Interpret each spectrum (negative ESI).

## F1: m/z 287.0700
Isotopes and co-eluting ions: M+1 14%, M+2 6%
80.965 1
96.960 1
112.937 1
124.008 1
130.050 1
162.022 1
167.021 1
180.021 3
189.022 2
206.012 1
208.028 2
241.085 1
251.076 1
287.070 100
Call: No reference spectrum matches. Ranked ion formulas (unconfirmed): C11H15N2O5S- (score 0.89, explains 58%). The first would be C11H16N2O5S as [M-H]-. Assuming C11H15N2O5S-: main product ions: 208.028 C6H10NO5S-, 206.012 C6H8NO5S-, 189.022 C7H9O4S-, 162.022 C5H8NO3S-, 130.050 C5H8NO3-, 124.008 C2H6NO3S-, 96.960 HO4S-, 80.965 HO3S-. RT 1.0 min. Collision energy 30.

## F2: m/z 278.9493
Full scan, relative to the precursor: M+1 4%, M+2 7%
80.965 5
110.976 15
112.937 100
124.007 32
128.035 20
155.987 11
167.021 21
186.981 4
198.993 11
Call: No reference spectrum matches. No confident formula. Losses from the precursor: SO3 to 198.993. RT 1.0 min. Collision energy 30.

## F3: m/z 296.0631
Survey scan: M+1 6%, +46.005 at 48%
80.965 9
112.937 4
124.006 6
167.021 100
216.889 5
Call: Ion formula C9H15N2O7S-; adduct and structure open. What was isolated is the M+1 isotope of that ion. RT 1.0 min. Collision energy 30.

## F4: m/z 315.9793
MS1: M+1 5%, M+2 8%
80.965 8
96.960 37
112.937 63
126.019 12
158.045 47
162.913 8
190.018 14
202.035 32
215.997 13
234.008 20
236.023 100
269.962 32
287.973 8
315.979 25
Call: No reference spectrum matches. Ranked ion formulas (unconfirmed): C7H10NO9S2- (score 0.15, explains 74%). Losses from the precursor: SO3 to 236.023. RT 1.0 min. Collision energy 30.

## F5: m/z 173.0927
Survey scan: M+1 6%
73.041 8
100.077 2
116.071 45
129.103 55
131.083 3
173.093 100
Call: Tentatively Gly-Val, CC(C)C(NC(=O)CN)C(=O)O or a related isomer (C7H14N2O3, [M-H]-). Class: Carboxylic acids and derivatives. RT 1.1 min. Collision energy 30.
Candidates for C7H14N2O3 [M-H]-, with the chance of each: 54% Gly-Val, CC(C)C(NC(=O)CN)C(=O)O; 46% not listed
Peaks: 73.041 C2H5N2O-; 100.077 C5H10NO- (loss of C2H3NO2); 116.071 C5H10NO2- (loss of C2H3NO); 129.103 C6H13N2O- (loss of CO2); 131.083 C5H11N2O2- (loss of C2H2O); 173.093 precursor

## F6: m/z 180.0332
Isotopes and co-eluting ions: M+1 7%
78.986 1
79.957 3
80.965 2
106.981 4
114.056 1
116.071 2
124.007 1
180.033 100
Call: Likely inorganic or metal-containing ion. RT 1.0 min. Collision energy 30.

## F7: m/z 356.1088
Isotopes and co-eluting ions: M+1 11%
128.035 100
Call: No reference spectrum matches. Ranked ion formulas (unconfirmed): C14H18N3O8- (score 0.80, explains 86%). The first would be C14H19N3O8 as [M-H]-. RT 1.1 min. Collision energy 30.

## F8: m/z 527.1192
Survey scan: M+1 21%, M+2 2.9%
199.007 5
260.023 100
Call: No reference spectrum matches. No confident formula. RT 1.1 min. Collision energy 30.

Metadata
Sample origin: Mus musculus
Instrument: Thermo Orbitrap Exploris 120
Study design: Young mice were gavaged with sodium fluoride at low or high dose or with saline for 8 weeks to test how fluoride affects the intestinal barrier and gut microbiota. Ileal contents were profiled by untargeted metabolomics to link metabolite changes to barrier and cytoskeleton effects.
Sample: strain: C57BL/6J; time: 8 weeks; dose: 0 mg/kg; treatment: saline control (gavage); material: ileal contents; extract: 80% methanol-water
Study: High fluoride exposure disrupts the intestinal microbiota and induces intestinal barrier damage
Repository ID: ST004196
